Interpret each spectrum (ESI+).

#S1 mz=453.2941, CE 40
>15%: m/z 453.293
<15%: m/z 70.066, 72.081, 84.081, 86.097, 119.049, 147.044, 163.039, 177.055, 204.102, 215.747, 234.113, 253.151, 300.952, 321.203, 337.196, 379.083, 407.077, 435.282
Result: Fragments with one fitting formula: 86.097 C5H12N+, 84.081 C5H10N+, 72.081 C4H10N+, 70.066 C4H8N+. Commonly read as 70.066 (proline immonium), though other structures fit. No formula scored well. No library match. Elutes at 5.4 min.

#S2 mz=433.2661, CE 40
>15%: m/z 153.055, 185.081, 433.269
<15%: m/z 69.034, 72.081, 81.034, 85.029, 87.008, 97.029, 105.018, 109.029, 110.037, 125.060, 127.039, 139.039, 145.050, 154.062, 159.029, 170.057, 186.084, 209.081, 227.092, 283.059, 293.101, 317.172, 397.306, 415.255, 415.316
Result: Ion formula probably C22H38N2NaO5+. This ion alone may not settle the call. The spectrum may be mixed. Elutes at 5.4 min.
Peaks: 72.081 C4H10N+; 81.034 C5H5O+; 85.029 C4H5O2+; 109.029 C6H5O2+; 125.060 C7H9O2+; 127.039 C6H7O3+; 153.055 C8H9O3+; 154.062 C9H9NNa+; 170.057 C9H9NNaO+; 185.081 C9H13O4+; 209.081 C11H13O4+; 317.172 C17H26NaO4+ loss of C5H12N2O; 433.269 C22H38N2NaO5+ (precursor)

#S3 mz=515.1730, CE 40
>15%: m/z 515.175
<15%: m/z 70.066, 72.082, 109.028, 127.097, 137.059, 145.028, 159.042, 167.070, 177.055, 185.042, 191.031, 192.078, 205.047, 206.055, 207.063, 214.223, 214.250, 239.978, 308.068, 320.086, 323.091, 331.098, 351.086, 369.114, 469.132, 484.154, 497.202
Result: Fragments with one fitting formula: 72.082 C4H10N+, 70.066 C4H8N+. Commonly read as 70.066 (proline immonium), though other structures fit. No formula scored well. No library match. Elutes at 5.4 min.

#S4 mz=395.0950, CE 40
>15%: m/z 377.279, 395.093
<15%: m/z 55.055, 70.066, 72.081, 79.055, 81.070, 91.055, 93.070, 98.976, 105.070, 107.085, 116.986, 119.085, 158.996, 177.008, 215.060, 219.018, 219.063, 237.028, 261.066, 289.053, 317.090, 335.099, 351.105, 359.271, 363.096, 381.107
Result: Neutral losses: C6H8O6 to 219.063. Fragments with one fitting formula: 119.085 C9H11+, 107.085 C8H11+, 105.070 C8H9+, 93.070 C7H9+, 91.055 C7H7+, 81.070 C6H9+, 79.055 C6H7+, 72.081 C4H10N+, 70.066 C4H8N+, 55.055 C4H7+. Commonly read as 70.066 (proline immonium), though other structures fit. No formula scored well. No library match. Elutes at 5.4 min.

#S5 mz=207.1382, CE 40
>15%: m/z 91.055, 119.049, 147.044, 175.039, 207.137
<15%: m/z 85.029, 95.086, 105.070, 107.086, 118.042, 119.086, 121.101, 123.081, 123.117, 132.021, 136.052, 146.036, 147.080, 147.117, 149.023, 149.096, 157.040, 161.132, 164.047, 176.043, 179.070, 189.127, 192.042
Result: Composition C13H19O2+; not identified further. The spectrum may be mixed. Elutes at 5.4 min.

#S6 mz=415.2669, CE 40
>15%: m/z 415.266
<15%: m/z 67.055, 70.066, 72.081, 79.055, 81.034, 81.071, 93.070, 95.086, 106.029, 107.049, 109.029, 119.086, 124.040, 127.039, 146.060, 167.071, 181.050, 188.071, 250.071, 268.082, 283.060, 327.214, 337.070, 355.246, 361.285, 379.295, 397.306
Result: Neutral losses: C2H4O2 to 355.246. Fragments with one fitting formula: 127.039 C6H7O3+, 124.040 C6H6NO2+, 119.086 C9H11+, 109.029 C6H5O2+, 107.049 C7H7O+, 95.086 C7H11+, 93.070 C7H9+, 81.071 C6H9+, 81.034 C5H5O+, 79.055 C6H7+, 72.081 C4H10N+, 70.066 C4H8N+, 67.055 C5H7+. Commonly read as 70.066 (proline immonium), though other structures fit. No formula scored well. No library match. Elutes at 5.4 min.

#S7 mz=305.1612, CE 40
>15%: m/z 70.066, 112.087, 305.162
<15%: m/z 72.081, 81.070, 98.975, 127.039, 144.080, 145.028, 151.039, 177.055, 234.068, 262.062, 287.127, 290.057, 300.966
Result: Ion formula probably C15H21N4O3+. The spectrum may be mixed. Elutes at 5.5 min.
Peaks: 70.066 C4H8N+; 112.087 C5H10N3+ loss of C10H11NO3; 127.039 C6H7O3+ loss of C9H14N4; 145.028 C9H5O2+ loss of C6H16N4O; 177.055 C10H9O3+ loss of C5H12N4; 305.162 C15H21N4O3+ (precursor)
Structure candidates for C15H20N4O3 [M+H]+, most likely first: COc1cc(C=CC(=O)NC2CCCN2C(=N)N)ccc1O (in silico): 0.13; not listed: 0.87

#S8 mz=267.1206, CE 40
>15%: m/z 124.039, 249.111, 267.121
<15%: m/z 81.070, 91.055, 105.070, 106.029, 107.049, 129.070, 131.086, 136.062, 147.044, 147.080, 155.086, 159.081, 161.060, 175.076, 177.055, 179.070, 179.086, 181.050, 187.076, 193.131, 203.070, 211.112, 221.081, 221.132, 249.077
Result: Neutral losses: H2O to 249.111. Fragments with one fitting formula: 131.086 C10H11+, 129.070 C10H9+, 105.070 C8H9+, 91.055 C7H7+, 81.070 C6H9+. No formula scored well. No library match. Elutes at 5.5 min.

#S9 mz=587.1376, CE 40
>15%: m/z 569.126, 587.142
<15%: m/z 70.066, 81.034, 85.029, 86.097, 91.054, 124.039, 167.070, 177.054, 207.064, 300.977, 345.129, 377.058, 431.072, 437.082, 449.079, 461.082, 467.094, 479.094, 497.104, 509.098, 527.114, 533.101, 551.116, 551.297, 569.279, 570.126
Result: [M+Na]+ of C26H28O14; probably Schaftoside, O=c1cc(-c2ccc(O)cc2)oc2c(C3OCC(O)C(O)C3O)c(O)c(C3OC(CO)C(O)C(O)C3O)c(O)c12 or a near isomer. Likely class: Flavonoids. Elutes at 5.5 min.
Peaks: 569.126 C26H26NaO13+ loss of H2O; 587.142 C26H28NaO14+ (precursor)
Structure candidates for C26H28O14 [M+Na]+, most likely first: Apigenin 6-C-glucoside 8-C-arabinoside, O=c1cc(-c2ccc(O)cc2)oc2c(C3OC(CO)C(O)C3O)c(O)c(C3OC(CO)C(O)C(O)C3O)c(O)c12: 0.07; Isoschaftoside, O=c1cc(-c2ccc(O)cc2)oc2c(C3OC(CO)C(O)C(O)C3O)c(O)c(C3OCC(O)C(O)C3O)c(O)c12: 0.05; Schaftoside, O=c1cc(-c2ccc(O)cc2)oc2c(C3OCC(O)C(O)C3O)c(O)c(C3OC(CO)C(O)C(O)C3O)c(O)c12: 0.04; not listed: 0.84

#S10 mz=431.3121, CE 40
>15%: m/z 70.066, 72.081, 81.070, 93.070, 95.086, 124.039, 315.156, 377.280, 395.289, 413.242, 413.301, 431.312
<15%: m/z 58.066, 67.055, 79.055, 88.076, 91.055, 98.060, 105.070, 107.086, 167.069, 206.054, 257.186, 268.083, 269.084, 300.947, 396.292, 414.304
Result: Ion formula probably C22H43N2O6+. This spectrum alone may not be enough to confirm it. The spectrum may be mixed. Elutes at 5.5 min.
Peaks: 58.066 C3H8N+; 67.055 C5H7+; 70.066 C4H8N+; 72.081 C4H10N+; 79.055 C6H7+; 81.070 C6H9+; 88.076 C4H10NO+; 91.055 C7H7+; 93.070 C7H9+; 95.086 C7H11+; 98.060 C5H8NO+; 105.070 C8H9+; 107.086 C8H11+; 124.039 C6H6NO2+; 257.186 C13H25N2O3+ loss of C9H18O3; 377.280 C22H37N2O3+ loss of 3 H2O; 413.301 C22H41N2O5+ loss of H2O; 431.312 C22H43N2O6+ (precursor)
Structure candidates for C22H42N2O6 [M+H]+, most likely first: N-3-hydroxy-13-methyl-hexadecanoyl glycyl-serine, CC(C)CCCCCCCCCCCC(O)CC(=O)NCC(=O)NC(CO)C(=O)O: 0.18; not listed: 0.82

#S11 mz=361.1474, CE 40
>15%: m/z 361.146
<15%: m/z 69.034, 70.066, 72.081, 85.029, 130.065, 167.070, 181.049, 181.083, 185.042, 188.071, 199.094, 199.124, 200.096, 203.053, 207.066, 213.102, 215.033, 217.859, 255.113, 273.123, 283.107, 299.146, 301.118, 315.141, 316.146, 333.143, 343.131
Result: Neutral losses: C6H10O5 to 199.094. Fragments with one fitting formula: 130.065 C9H8N+, 85.029 C4H5O2+, 72.081 C4H10N+, 70.066 C4H8N+, 69.034 C4H5O+. Commonly read as 70.066 (proline immonium), though other structures fit. No formula scored well. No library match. Elutes at 5.5 min.

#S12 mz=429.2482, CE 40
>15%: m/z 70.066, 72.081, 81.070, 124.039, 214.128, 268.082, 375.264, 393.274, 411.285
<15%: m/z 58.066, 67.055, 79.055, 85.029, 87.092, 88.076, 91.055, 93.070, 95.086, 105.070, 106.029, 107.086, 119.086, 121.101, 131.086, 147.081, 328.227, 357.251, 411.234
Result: Fragments with one fitting formula: 131.086 C10H11+, 124.039 C6H6NO2+, 121.101 C9H13+, 119.086 C9H11+, 107.086 C8H11+, 105.070 C8H9+, 95.086 C7H11+, 93.070 C7H9+, 91.055 C7H7+, 88.076 C4H10NO+, 87.092 C4H11N2+, 85.029 C4H5O2+, 81.070 C6H9+, 79.055 C6H7+, 72.081 C4H10N+, 70.066 C4H8N+, 67.055 C5H7+, 58.066 C3H8N+. Commonly read as 70.066 (proline immonium), though other structures fit. No formula scored well. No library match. The spectrum may be mixed. Elutes at 5.5 min.

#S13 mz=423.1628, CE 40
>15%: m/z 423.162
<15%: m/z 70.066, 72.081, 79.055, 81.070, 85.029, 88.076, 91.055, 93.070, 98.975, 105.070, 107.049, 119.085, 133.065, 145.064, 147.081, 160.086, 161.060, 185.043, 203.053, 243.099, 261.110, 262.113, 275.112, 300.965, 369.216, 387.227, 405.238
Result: Neutral losses: C6H10O5 to 261.110, C6H12O6 to 243.099. Fragments with one fitting formula: 119.085 C9H11+, 107.049 C7H7O+, 105.070 C8H9+, 93.070 C7H9+, 91.055 C7H7+, 88.076 C4H10NO+, 85.029 C4H5O2+, 81.070 C6H9+, 79.055 C6H7+, 72.081 C4H10N+, 70.066 C4H8N+. Commonly read as 70.066 (proline immonium), though other structures fit. No formula scored well. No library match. Elutes at 5.5 min.

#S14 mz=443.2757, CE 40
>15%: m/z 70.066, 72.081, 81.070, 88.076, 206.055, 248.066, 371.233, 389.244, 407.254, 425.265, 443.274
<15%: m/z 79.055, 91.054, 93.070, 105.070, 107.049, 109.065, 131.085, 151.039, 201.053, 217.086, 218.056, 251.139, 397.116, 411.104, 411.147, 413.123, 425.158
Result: Formula candidates: C22H39N2O7+ 0.67. If right, neutral C22H38N2O7, [M+H]+. Assuming C22H39N2O7+: assigned ions: 425.265 C22H37N2O6+, 407.254 C22H35N2O5+, 389.244 C22H33N2O4+, 371.233 C22H31N2O3+, 251.139 C13H19N2O3+, 217.086 C13H13O3+, 151.039 C8H7O3+, 131.085 C10H11+, 109.065 C7H9O+, 107.049 C7H7O+, 105.070 C8H9+, 93.070 C7H9+, 91.054 C7H7+, 88.076 C4H10NO+, 81.070 C6H9+, 79.055 C6H7+, 72.081 C4H10N+, 70.066 C4H8N+. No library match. Elutes at 5.5 min.

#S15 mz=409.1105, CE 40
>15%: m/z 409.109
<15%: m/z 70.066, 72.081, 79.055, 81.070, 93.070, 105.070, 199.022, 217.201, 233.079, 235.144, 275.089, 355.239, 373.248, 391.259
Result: Neutral losses: C6H8O6 to 233.079. Fragments with one fitting formula: 105.070 C8H9+, 93.070 C7H9+, 81.070 C6H9+, 79.055 C6H7+, 72.081 C4H10N+, 70.066 C4H8N+. Commonly read as 70.066 (proline immonium), though other structures fit. No formula scored well. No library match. Elutes at 5.5 min.

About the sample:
Species: Triticum aestivum
Acquired on: Thermo Q Exactive HF-X Orbitrap
Strain: Zhoumai 22
Method: positive polarity, C18
Extract: 80% methanol
Material: grain
This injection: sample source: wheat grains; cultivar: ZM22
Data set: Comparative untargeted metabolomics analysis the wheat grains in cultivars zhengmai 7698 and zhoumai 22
